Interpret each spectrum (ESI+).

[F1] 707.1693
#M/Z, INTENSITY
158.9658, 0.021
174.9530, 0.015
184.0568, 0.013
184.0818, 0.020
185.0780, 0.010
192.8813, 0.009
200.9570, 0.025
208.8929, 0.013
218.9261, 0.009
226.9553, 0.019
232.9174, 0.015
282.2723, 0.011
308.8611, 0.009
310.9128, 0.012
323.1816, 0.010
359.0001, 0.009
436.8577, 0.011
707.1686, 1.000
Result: Likely siloxane background ion. A better scan would help confirm this. Estimated probability 0.93. Elutes at 517 s.

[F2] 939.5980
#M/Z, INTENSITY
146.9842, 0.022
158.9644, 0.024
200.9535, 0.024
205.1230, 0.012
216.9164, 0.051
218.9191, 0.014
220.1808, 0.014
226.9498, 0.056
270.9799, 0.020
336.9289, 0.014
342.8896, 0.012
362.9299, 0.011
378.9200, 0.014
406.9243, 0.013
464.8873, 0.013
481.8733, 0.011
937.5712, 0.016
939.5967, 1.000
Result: Tentative composition C51H88O13P+. A better scan would help confirm this. Elutes at 520 s.

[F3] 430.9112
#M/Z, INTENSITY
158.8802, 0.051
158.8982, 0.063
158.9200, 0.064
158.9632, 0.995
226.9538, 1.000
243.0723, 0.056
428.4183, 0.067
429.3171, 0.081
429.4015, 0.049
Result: Likely inorganic or metal-containing ion. Estimated probability 0.80. Elutes at 538 s.

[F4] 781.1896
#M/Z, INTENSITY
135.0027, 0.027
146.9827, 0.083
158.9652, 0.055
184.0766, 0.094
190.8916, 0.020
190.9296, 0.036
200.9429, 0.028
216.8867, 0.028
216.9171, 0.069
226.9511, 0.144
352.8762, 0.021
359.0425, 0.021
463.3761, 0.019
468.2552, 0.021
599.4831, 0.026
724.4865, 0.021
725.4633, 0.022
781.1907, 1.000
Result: Likely siloxane background ion. A better scan would help confirm this. Estimated probability 0.93. Elutes at 539 s.

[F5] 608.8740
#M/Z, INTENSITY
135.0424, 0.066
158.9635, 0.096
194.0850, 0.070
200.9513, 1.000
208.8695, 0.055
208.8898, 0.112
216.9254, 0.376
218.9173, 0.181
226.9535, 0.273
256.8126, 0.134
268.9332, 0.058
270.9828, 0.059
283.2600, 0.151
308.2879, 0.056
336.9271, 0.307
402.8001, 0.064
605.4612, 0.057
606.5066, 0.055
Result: Likely inorganic or metal-containing ion. Estimated probability 0.80. Elutes at 548 s.

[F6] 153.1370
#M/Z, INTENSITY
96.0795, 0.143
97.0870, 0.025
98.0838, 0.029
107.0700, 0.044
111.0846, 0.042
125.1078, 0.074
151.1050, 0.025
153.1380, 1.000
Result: Tentative composition C9H17N2+. Likely class: Azepanes. Estimated probability 0.90. Elutes at 551 s.

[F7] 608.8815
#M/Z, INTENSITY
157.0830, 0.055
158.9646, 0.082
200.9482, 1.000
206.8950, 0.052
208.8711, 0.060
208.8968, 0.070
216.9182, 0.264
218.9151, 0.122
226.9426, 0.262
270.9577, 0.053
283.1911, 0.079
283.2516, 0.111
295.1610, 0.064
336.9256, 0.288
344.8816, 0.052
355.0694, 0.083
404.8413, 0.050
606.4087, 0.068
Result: Likely inorganic or metal-containing ion. A better scan would help confirm this. Estimated probability 0.78. Elutes at 551 s.

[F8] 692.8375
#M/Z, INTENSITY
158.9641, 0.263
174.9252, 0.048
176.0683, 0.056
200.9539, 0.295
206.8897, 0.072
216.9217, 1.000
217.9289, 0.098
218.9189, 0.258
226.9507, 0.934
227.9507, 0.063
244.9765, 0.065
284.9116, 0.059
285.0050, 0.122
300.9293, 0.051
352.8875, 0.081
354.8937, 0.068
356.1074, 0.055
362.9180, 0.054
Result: Likely inorganic or metal-containing ion. Estimated probability 0.80. Elutes at 559 s.

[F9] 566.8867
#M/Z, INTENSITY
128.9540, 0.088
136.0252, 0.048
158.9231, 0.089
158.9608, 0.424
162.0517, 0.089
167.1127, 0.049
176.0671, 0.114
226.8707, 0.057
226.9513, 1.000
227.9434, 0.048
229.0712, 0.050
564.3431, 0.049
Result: Probably not a sample metabolite as such: salt cluster ion, C8O8F12Na5+. Estimated probability 0.86. Elutes at 561 s.

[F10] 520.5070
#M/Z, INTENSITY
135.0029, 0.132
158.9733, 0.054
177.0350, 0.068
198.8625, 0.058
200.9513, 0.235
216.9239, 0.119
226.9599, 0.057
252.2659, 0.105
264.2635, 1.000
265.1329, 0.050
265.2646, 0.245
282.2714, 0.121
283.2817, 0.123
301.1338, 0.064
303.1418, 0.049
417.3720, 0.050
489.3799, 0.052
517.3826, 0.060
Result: Ion formula C34H66NO2+; adduct and structure open. Some main peaks are unassigned, so the spectrum may be mixed. Elutes at 566 s.

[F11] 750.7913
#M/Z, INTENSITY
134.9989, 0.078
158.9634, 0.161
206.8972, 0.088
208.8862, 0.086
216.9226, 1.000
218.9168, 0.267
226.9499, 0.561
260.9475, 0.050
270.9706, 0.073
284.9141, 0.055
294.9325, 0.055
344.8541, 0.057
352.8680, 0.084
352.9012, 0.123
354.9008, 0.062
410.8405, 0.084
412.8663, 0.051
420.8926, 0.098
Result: Probably not a sample metabolite as such: salt cluster ion, C9H9O18Cl2Na12+. Estimated probability 0.58. Elutes at 570 s.

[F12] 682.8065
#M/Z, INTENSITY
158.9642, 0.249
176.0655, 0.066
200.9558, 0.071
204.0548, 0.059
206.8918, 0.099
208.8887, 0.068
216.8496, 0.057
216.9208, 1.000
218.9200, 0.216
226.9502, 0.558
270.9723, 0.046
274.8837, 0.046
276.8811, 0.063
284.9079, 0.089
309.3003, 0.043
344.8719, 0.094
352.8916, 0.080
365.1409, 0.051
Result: Likely inorganic or metal-containing ion. Estimated probability 0.80. Elutes at 581 s.

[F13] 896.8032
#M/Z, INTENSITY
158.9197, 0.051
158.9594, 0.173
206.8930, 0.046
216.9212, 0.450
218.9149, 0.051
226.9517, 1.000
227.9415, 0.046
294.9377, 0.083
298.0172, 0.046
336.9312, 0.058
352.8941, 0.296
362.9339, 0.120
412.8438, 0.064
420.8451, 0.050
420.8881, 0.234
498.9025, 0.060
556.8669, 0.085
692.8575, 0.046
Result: Probably not a sample metabolite as such: salt cluster ion, C11H13N2O26Na10K2+. Estimated probability 0.59. Elutes at 581 s.

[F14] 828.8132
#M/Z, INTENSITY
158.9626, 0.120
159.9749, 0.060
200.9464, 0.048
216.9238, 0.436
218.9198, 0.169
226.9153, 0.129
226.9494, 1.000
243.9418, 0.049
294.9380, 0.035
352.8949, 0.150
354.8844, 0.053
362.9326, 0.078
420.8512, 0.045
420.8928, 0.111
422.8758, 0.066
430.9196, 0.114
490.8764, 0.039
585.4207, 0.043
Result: Probably not a sample metabolite as such: salt cluster ion, C11H11O22ClNa13+. A better scan would help confirm this. Estimated probability 0.78. Elutes at 582 s.

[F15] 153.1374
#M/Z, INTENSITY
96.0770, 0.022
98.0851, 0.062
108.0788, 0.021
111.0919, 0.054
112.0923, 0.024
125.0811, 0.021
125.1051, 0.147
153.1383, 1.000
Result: Ion formula C9H17N2+; adduct and structure open. A better scan would help confirm this. Elutes at 583 s.

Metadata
Source given for the study: animalia
MS platform: maXis
Preparation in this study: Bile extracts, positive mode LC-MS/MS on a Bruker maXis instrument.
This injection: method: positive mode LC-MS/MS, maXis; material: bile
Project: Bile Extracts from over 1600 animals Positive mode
Keywords: Bile Acids, Animals, Bile Salts
